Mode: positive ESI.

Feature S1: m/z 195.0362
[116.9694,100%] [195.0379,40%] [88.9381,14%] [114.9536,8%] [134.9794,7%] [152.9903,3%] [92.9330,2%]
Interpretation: Likely inorganic or metal-containing ion. Estimated probability 0.80. Observed at 423 s.

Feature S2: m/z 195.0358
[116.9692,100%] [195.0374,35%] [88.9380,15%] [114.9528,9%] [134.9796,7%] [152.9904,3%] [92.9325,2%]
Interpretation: Likely inorganic or metal-containing ion. Estimated probability 0.80. Observed at 456 s.

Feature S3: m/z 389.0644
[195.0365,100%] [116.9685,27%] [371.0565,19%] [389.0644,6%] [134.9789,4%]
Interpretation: The ion at 195.0365 would be the monomer if this is a proton-bound dimer. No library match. No confident formula. Precursor loses H2O to 371.0565. Observed at 482 s.

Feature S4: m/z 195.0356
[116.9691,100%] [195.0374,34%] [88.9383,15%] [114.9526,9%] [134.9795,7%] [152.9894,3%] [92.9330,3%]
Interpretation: Likely inorganic or metal-containing ion. Estimated probability 0.80. Observed at 495 s.

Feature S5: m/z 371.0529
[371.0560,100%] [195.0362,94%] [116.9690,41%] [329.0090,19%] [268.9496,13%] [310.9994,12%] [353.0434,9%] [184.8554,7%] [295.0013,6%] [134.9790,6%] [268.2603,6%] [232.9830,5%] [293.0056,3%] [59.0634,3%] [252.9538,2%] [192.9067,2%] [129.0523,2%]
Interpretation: Likely metal adduct ion. Estimated probability 0.78. Observed at 495 s.

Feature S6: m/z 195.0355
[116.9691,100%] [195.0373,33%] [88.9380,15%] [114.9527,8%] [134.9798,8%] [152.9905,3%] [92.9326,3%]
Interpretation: Likely inorganic or metal-containing ion. Estimated probability 0.80. Observed at 506 s.

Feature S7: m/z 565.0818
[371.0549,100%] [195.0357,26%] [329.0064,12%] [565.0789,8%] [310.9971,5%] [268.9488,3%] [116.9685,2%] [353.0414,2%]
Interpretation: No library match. Ranked ion formulas (unconfirmed): C16H27N2O16P2+ (score 0.23, explains 95%). Observed at 506 s.

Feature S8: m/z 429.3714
[429.3722,100%][C29H49O2+ precursor] [165.0911,25%][C10H13O2+] [371.0586,10%] [383.3272,7%] [163.1113,5%][C11H15O+] [195.0372,5%] [219.1377,3%][C14H19O2+] [205.1239,3%][C13H17O2+] [177.0935,3%] [191.1086,3%][C12H15O2+] [329.0067,2%] [137.0947,2%] [235.0721,2%] [149.1008,2%] [233.1553,2%][C15H21O2+] [373.2938,2%] [175.1100,2%] [247.1667,1%] [289.2177,1%][C19H29O2+] [303.2245,1%] [191.1224,1%] [201.1303,1%]
Interpretation: C29H49O2+; most likely C29H48O2 as [M+H]+. No structure assigned. Likely class: Prenol lipids. Estimated probability 0.81. Observed at 511 s.
Possible structures for C29H48O2 [M+H]+ (probability): 25% Cc1c(C)c2c(c(C)c1O)CCC(C)(C=CCC(C)CCCC(C)CCCC(C)C)O2; 3% C=C(C)C(CCC(C)CCCC(C)C)CCC1(C)CCc2c(C)c(O)c(C)c(C)c2O1; 72% something else

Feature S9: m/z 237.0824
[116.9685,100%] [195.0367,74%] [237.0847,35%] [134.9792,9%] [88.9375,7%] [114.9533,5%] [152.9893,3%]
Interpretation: Probably not a sample metabolite as such: calcium adduct ion, CaC8H21O3S+. Estimated probability 0.93. Observed at 523 s.

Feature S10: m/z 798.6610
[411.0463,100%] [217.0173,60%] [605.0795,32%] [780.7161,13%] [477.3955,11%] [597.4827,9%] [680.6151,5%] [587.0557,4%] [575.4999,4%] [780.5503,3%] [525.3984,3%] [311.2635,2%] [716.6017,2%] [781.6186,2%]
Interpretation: Best ion formula, uncertain: C50H88NO6+. This scan alone may not settle the call. Observed at 555 s.

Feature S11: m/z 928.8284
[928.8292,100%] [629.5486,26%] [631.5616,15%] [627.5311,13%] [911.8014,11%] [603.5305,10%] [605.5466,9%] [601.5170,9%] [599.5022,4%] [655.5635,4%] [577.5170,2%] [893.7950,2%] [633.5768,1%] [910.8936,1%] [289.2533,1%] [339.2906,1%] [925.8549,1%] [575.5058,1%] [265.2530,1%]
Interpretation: The ion is C59H110NO6+. Observed at 645 s.

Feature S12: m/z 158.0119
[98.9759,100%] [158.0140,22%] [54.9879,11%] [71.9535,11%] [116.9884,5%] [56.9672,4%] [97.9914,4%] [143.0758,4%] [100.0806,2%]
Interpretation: Likely inorganic or metal-containing ion. Estimated probability 0.80. Observed at 677 s.

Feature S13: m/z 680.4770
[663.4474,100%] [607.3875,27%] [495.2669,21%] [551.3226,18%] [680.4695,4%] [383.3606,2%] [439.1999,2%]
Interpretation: Best ion formula, uncertain: C42H67NO4P+. This scan alone may not settle the call. Observed at 677 s.

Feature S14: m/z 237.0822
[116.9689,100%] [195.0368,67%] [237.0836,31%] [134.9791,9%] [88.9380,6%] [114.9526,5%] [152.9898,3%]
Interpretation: Probably not a sample metabolite as such: calcium adduct ion, CaC8H21O3S+. Estimated probability 0.93. Observed at 682 s.

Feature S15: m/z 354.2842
[354.2851,100%][C17H40NO6+ precursor] [103.0768,61%][C5H11O2+] [175.1320,32%] [59.0539,14%] [337.2435,11%] [87.0449,10%][C4H7O2+] [163.1368,9%][C11H17N+•] [232.9812,5%] [55.0578,5%] [186.9980,4%] [101.0985,4%] [83.0851,4%][C6H11+] [292.9983,4%] [268.9980,4%] [319.2533,3%] [293.9975,3%] [195.0350,3%] [100.1100,3%] [116.9677,2%] [107.0697,2%] [293.9352,2%] [148.8852,2%]
Interpretation: C17H40NO6+; most likely C17H36O6 as [M+NH4]+. No structure assigned. Likely class: Organooxygen compounds. This scan alone may not settle the call. Estimated probability 0.87. Observed at 687 s.
Possible structures for C17H36O6 [M+NH4]+ (probability): 38% CCCCOCCOCCOCOCCOCCOCCCC; 62% something else

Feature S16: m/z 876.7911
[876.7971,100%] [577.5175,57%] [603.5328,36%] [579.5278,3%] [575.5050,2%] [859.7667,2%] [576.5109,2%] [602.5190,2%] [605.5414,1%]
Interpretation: Best ion formula, uncertain: C55H104NO6+. Observed at 790 s.

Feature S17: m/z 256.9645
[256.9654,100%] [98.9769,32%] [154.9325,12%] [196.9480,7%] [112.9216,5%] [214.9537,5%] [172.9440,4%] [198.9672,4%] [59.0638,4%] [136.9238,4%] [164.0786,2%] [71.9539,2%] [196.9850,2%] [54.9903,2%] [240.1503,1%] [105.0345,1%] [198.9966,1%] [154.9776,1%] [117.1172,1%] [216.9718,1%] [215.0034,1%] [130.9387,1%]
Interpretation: Likely inorganic or metal-containing ion. Estimated probability 0.80. Observed at 1068 s.

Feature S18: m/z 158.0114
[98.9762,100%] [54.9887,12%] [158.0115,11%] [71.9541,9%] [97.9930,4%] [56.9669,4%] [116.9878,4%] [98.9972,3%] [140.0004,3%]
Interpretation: Likely inorganic or metal-containing ion. Estimated probability 0.80. Observed at 1083 s.

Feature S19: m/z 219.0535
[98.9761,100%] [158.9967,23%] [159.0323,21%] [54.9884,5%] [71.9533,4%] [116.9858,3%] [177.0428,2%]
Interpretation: Likely metal adduct ion. Estimated probability 0.60. Observed at 1095 s.

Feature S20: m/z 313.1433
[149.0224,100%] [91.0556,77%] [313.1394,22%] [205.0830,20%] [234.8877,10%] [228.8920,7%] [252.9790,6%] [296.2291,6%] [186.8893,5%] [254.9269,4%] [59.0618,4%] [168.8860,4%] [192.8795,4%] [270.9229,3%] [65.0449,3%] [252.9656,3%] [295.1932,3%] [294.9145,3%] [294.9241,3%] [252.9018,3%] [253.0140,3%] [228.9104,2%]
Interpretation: The ion is C19H21O4+. This scan alone may not settle the call. Observed at 1096 s.

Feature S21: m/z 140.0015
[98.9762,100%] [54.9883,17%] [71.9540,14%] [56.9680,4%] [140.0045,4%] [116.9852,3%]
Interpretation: Likely inorganic or metal-containing ion. Estimated probability 0.80. Observed at 1114 s.

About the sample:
Organism or sample type: Homo sapiens
Clinical group: bipolar disorder (type I)
Material: fasted plasma
Method: positive mode QTOF
Data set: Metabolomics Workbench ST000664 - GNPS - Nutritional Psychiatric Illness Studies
